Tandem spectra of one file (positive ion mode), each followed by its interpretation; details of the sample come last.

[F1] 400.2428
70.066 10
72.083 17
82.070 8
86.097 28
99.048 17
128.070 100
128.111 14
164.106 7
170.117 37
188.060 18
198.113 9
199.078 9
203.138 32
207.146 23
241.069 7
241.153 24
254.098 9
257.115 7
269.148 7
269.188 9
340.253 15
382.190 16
Ion formula probably C19H34N3O6+. This ion alone may not settle the call. Retention time: 12.4 min.

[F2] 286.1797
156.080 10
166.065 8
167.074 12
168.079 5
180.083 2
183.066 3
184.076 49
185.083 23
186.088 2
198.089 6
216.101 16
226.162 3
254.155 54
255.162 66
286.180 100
Candidate ion formulas, none certain: C18H24NO2+ (70% of fragment height). If right, neutral C18H23NO2, [M+H]+. If C18H24NO2+: assigned ions: 254.155 C17H20NO+, 216.101 C13H14NO2+, 184.076 C12H10NO+, 156.080 C11H10N+. Losses from the precursor: CH4O to 254.155. Retention time: 12.4 min.

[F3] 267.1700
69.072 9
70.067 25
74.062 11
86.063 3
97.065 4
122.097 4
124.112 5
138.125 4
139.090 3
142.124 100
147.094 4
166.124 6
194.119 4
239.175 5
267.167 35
Likely formula C14H22N2O3 ([M+H]+, ion C14H23N2O3+). Class: Carboxylic acids and derivatives. This scan alone may not settle the call. Retention time: 12.4 min.

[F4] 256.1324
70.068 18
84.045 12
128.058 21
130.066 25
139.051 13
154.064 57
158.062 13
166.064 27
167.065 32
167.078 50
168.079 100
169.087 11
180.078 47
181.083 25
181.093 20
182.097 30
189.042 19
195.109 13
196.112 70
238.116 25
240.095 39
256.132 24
Fragment formulas: 196.112 C14H14N+, 182.097 C13H12N+, 154.064 C11H8N+. Likely formula C16H17NO2 ([M+H]+, ion C16H18NO2+). Much of the strong signal is not assigned to this ion. Retention time: 12.3 min.

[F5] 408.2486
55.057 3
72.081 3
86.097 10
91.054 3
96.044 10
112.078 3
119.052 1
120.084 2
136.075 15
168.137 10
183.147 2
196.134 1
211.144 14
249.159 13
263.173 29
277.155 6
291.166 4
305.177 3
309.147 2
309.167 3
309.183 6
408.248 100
Ion formula probably C21H34N3O5+. Retention time: 12.3 min.

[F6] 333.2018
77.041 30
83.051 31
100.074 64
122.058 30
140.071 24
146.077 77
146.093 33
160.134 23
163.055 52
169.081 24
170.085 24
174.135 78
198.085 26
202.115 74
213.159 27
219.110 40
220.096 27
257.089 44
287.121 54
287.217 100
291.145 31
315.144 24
Low-mass fragments fit 160.134 C8H18NO2+. Retention time: 12.4 min.

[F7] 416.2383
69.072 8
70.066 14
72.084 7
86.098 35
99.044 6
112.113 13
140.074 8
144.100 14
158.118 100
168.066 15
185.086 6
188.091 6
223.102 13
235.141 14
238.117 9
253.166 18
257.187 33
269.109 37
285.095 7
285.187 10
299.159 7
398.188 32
Low-mass fragments fit 112.113 C7H14N+, 70.066 C4H8N+. Retention time: 12.4 min.

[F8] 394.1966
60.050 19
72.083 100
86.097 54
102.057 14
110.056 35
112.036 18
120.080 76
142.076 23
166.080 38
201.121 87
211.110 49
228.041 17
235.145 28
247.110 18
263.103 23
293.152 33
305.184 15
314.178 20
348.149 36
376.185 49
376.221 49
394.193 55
Low-mass fragments fit 120.080 C8H10N+, 86.097 C5H12N+. Retention time: 12.4 min.

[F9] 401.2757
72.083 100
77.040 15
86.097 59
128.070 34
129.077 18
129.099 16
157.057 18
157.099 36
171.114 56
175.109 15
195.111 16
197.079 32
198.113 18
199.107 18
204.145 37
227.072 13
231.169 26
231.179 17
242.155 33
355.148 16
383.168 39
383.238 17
Low-mass fragments fit 86.097 C5H12N+. Retention time: 12.4 min.

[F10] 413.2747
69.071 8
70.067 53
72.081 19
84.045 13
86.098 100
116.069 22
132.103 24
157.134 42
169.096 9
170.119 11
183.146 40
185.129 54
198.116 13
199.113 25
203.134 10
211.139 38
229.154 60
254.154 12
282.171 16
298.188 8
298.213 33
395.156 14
Low-mass fragments fit 170.119 C9H16NO2+, 157.134 C8H17N2O+, 84.045 C4H6NO+, 72.081 C4H10N+. Retention time: 12.4 min.

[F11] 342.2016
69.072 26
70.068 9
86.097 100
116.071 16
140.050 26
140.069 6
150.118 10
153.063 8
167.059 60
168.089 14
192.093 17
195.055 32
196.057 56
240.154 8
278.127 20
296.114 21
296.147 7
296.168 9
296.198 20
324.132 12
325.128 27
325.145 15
Ion formula probably C16H28N3O5+. This spectrum alone may not be enough to confirm it. Retention time: 12.4 min.

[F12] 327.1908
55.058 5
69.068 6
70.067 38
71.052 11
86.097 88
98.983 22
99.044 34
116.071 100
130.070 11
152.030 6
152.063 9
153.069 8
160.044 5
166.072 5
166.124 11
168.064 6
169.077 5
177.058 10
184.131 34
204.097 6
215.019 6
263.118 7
Low-mass fragments fit 116.071 C5H10NO2+, 86.097 C5H12N+. Retention time: 12.3 min.

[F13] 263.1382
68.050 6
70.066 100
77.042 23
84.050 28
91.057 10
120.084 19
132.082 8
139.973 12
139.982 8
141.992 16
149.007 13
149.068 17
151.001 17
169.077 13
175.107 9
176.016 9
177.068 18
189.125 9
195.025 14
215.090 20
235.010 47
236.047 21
Likely formula C14H18N2O3 ([M+H]+, ion C14H19N2O3+). Much of the strong signal is not assigned to this ion. Retention time: 12.3 min.

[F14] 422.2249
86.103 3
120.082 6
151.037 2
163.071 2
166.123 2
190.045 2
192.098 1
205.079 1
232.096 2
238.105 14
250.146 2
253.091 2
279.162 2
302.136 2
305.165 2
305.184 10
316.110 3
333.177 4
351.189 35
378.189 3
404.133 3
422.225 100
Main product ions: 333.177 C16H26N2NaO4+, 238.105 C10H17NNaO4+. Ion formula probably C19H33N3NaO6+. Retention time: 12.4 min.
Ranked candidates for C19H33N3O6 [M+Na]+: C=C1CCN(C(=O)CCCOC(COC(=O)NCC)COC(=O)NCC)CC1: 0.19 | not listed: 0.81

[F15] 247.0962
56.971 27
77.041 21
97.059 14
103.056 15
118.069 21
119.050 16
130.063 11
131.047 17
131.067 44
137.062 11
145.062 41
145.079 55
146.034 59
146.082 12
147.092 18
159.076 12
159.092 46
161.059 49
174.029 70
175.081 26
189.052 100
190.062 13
Fragments: 161.059 C10H9O2+, 119.050 C8H7O+. The ion is C14H15O4+. Much of the strong signal is not assigned to this ion. Retention time: 12.3 min.

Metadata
Source given for the study: vinegar
Mass spectrometer: Agilent 5977B,  TripleTOF5600
Material: commercial vinegar
Title: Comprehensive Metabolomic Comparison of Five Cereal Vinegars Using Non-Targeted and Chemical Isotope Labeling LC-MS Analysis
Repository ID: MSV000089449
